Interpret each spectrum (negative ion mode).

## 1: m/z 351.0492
picco 153.019: 100 [C7H5O4-], picco 125.024: 16 [C6H5O3-]
Identity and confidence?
Ion C13H16ClO9-, likely [M+Cl]- of C13H16O9; structure open. This ion alone may not settle the call. (p = 0.92). Retention 1.8 min. Collision energy 30.

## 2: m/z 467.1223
picco 161.025: 100 [C9H5O3-], picco 125.025: 97 [C6H5O3-]
Best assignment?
Ion formula C21H23O12-; adduct and structure open. (p = 0.97). Retention 1.8 min. Collision energy 30.

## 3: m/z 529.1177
picco 341.089: 100 [C15H17O9-], picco 209.043: 51 [C8H10NaO5-], picco 137.025: 39
Best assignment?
Tentative composition C20H26NaO15-. This ion alone may not settle the call. (p = 0.70). Retention 1.8 min. Collision energy 30.

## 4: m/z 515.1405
picco 191.056: 100 [C7H11O6-], picco 173.044: 16, picco 179.035: 13 [C9H7O4-], picco 135.047: 9, picco 471.565: 7
What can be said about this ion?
Tentative composition C22H27O14-. (p = 0.84). Retention 1.8 min. Collision energy 30.
Structure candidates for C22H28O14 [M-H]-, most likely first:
O=C(C=Cc1ccc(OC2OC(CO)C(O)C(O)C2O)c(O)c1)OC1CC(O)(C(=O)O)CC(O)C1O, p=0.13
O=C(C=Cc1ccc(O)c(OC2OC(CO)C(O)C(O)C2O)c1)OC1C(O)CC(O)(C(=O)O)CC1O, p=0.05
not listed, p=0.82

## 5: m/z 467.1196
picco 161.024: 100 [C9H5O3-], picco 125.024: 92 [C6H5O3-]
What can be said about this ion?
Ion formula C21H23O12-; adduct and structure open. (p = 0.97). Retention 1.8 min. Collision energy 30.

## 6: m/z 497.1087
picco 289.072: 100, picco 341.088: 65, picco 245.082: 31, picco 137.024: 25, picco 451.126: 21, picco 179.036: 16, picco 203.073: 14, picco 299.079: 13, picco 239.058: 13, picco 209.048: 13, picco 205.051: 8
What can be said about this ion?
Tentative composition C19H26ClO13-. This ion alone may not settle the call. Retention 1.9 min. Collision energy 30.

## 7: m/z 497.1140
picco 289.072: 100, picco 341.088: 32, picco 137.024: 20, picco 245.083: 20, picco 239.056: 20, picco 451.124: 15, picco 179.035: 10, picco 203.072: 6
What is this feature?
Tentative formulas, best first: C22H25O11S- (100% of fragment height); C18H25O16- (90% of fragment height). Top candidate: [M-H]- of C22H26O11S. Under C22H25O11S-: main product ions: 451.124 C21H23O11-, 341.088 C15H17O9-, 289.072 C15H13O6-, 245.083 C14H13O4-, 239.056 C11H11O6-, 203.072 C12H11O3-, 179.035 C9H7O4-, 137.024 C7H5O3-. Retention 1.9 min. Collision energy 30.

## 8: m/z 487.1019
picco 289.072: 100 [C15H13O6-], picco 245.081: 26 [C14H13O4-], picco 451.124: 19 [C21H23O11-], picco 179.036: 11, picco 137.023: 6, picco 122.034: 4
Best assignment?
Ion C21H24ClO11-, likely [M+Cl]- of C21H24O11; structure open. (p = 0.80). Retention 1.9 min. Collision energy 30.

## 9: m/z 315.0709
picco 153.020: 100 [C7H5O4-], picco 125.022: 34, picco 151.005: 32
Which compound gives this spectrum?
Ion C13H15O9-, likely [M-H]- of C13H16O9; structure open. Class: Organooxygen compounds. A better scan would help confirm this. (p = 0.89). Retention 1.9 min. Collision energy 30.
Structure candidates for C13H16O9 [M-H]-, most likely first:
2,3-dihydroxybenzoic acid 3-O-glucoside, O=C(O)c1cccc(OC2OC(CO)C(O)C(O)C2O)c1O, p=0.15
Protocatechuic acid 3-glucoside, O=C(O)c1ccc(O)c(OC2OC(CO)C(O)C(O)C2O)c1, p=0.07
Protocatechuic acid 4-O-beta-glucoside, O=C(O)c1ccc(OC2OC(CO)C(O)C(O)C2O)c(O)c1, p=0.05
not listed, p=0.73

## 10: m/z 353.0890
picco 191.056: 100 [C7H11O6- quinate], picco 135.045: 89 [C8H7O2-], picco 179.038: 40, picco 135.465: 32
What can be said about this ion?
Likely Chlorogenic Acid, O=C(C=Cc1ccc(O)c(O)c1)OC1CC(O)(C(=O)O)CC(O)C1O (C16H18O9, [M-H]-). Class: Cinnamic acids and derivatives. (p = 0.86). Retention 1.9 min. Collision energy 30.
Structure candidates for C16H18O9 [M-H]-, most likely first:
Chlorogenic Acid, O=C(C=Cc1ccc(O)c(O)c1)OC1CC(O)(C(=O)O)CC(O)C1O, p=0.86
Cryptochlorogenic acid, O=C(C=Cc1ccc(O)c(O)c1)OC1C(O)CC(O)(C(=O)O)CC1O, p=0.04
not listed, p=0.10

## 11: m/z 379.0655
picco 173.045: 100 [C7H9O5-], picco 137.025: 60 [C7H5O3-]
Identity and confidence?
Ion C15H16NaO10-, likely [M-H+HCOONa]- of C14H16O8; structure open. This ion alone may not settle the call. (p = 0.86). Retention 1.9 min. Collision energy 30.

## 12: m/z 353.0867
picco 191.056: 100 [C7H11O6- quinate], picco 135.046: 71 [C8H7O2-], picco 179.035: 37 [C9H7O4- caffeate], picco 185.633: 12
What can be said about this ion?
Likely Chlorogenic Acid, O=C(C=Cc1ccc(O)c(O)c1)OC1CC(O)(C(=O)O)CC(O)C1O (C16H18O9, [M-H]-). Class: Cinnamic acids and derivatives. (p = 0.86). Retention 1.9 min. Collision energy 30.
Structure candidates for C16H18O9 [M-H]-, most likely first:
Chlorogenic Acid, O=C(C=Cc1ccc(O)c(O)c1)OC1CC(O)(C(=O)O)CC(O)C1O, p=0.86
Cryptochlorogenic acid, O=C(C=Cc1ccc(O)c(O)c1)OC1C(O)CC(O)(C(=O)O)CC1O, p=0.04
not listed, p=0.10

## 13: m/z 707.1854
picco 707.183: 100 [C32H35O18- (precursor)], picco 191.056: 89 [C7H11O6-], picco 353.088: 51 [C16H17O9-], picco 463.113: 37, picco 533.133: 27, picco 533.146: 15 [C29H25O10-]
Identity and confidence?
Tentative composition C32H35O18-. (p = 0.69). Retention 2.0 min. Collision energy 30.

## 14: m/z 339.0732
picco 177.019: 100 [C9H5O4-], picco 133.028: 23, picco 105.035: 6 [C7H5O-]
What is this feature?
[M-H]- of C15H16O9; a weak lead is Esculin, O=c1ccc2cc(OC3OC(CO)C(O)C(O)C3O)c(O)cc2o1 or something close to it. Class: Coumarins and derivatives. (p = 0.52). Retention 2.0 min. Collision energy 30.
Structure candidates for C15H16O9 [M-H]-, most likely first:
Esculin, O=c1ccc2cc(OC3OC(CO)C(O)C(O)C3O)c(O)cc2o1, p=0.52
Cichoriin, O=c1ccc2cc(O)c(OC3OC(CO)C(O)C(O)C3O)cc2o1, p=0.06
Daphnin, O=c1ccc2ccc(OC3OC(CO)C(O)C(O)C3O)c(O)c2o1, p=0.04
not listed, p=0.38

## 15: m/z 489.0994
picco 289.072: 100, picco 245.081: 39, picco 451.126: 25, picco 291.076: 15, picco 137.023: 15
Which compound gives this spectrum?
Ion C21H24ClO11-, likely [M+Cl]- of C21H24O11; structure open. The selected precursor is its M+2 isotope peak. (p = 0.73). Retention 2.0 min. Collision energy 30.

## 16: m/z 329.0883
picco 209.047: 100, picco 125.024: 57 [C6H5O3-], picco 167.035: 53 [C8H7O4-]
Which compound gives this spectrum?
Ion formula C14H17O9-; adduct and structure open. Class: Organooxygen compounds. (p = 0.98). Retention 2.0 min. Collision energy 30.

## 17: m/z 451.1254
picco 289.072: 100 [C15H13O6-], picco 245.082: 61 [C14H13O4-], picco 289.794: 24
Best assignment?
[M-H]- of C21H24O11; a weak lead is Catechin 7-O-glucopyranoside, OCC1OC(Oc2cc(O)c3c(c2)OC(c2ccc(O)c(O)c2)C(O)C3)C(O)C(O)C1O or something close to it. Class: Flavonoids. A better scan would help confirm this. (p = 0.52). Retention 2.0 min. Collision energy 30.
Structure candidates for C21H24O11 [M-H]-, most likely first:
Catechin 7-O-glucopyranoside, OCC1OC(Oc2cc(O)c3c(c2)OC(c2ccc(O)c(O)c2)C(O)C3)C(O)C(O)C1O, p=0.38
Catechin-5-O-glucoside, OCC1OC(Oc2cc(O)cc3c2CC(O)C(c2ccc(O)c(O)c2)O3)C(O)C(O)C1O, p=0.12
Catechin 4'-O-glucopyranoside, OCC1OC(Oc2ccc(C3Oc4cc(O)cc(O)c4CC3O)cc2O)C(O)C(O)C1O, p=0.04
Catechin 3'-glucoside, OCC1OC(Oc2cc(C3Oc4cc(O)cc(O)c4CC3O)ccc2O)C(O)C(O)C1O, p=0.03
OCC1OC(CO)(OC2Cc3c(O)cc(O)cc3OC2c2ccc(O)c(O)c2)C(O)C1O, p=0.03
not listed, p=0.40

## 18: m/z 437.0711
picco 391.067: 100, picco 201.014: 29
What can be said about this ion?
Tentative composition C17H18NaO12-. This ion alone may not settle the call. Retention 2.1 min. Collision energy 30.

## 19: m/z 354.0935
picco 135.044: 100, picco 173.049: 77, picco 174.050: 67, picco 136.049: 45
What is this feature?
Tentative composition C16H17O9-. The selected precursor is its M+1 isotope peak. Retention 2.1 min. Collision energy 30.

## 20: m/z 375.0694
picco 177.019: 100 [C9H5O4-], picco 201.016: 44 [C9H6NaO4-], picco 177.466: 15, picco 338.829: 11
Best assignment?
[M+Na-2H]- of C16H18O9; a weak lead is Cryptochlorogenic acid, O=C(C=Cc1ccc(O)c(O)c1)OC1C(O)CC(O)(C(=O)O)CC1O or something close to it. This ion alone may not settle the call. (p = 0.63). Retention 2.1 min. Collision energy 30.

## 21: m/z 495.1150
picco 165.019: 100 [C8H5O4-], picco 137.025: 68 [C7H5O3-], picco 403.308: 42
Identity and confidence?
Ion formula C22H23O13-; adduct and structure open. (p = 0.92). Retention 2.1 min. Collision energy 30.

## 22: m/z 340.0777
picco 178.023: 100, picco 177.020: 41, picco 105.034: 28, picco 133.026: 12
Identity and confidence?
Tentative composition C15H15O9-. The selected precursor is its M+1 isotope peak. Retention 2.1 min. Collision energy 30.

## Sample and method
Species: Ipomoea batatas
Acquired on: Shimadzu LCMS-9030
Study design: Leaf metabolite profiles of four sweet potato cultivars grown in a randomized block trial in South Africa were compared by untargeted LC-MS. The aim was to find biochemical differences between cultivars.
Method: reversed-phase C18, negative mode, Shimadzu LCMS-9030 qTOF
Strain: Bellevue
Material: leaves
Extract: 80% methanol
Run details: number: 4
Dataset: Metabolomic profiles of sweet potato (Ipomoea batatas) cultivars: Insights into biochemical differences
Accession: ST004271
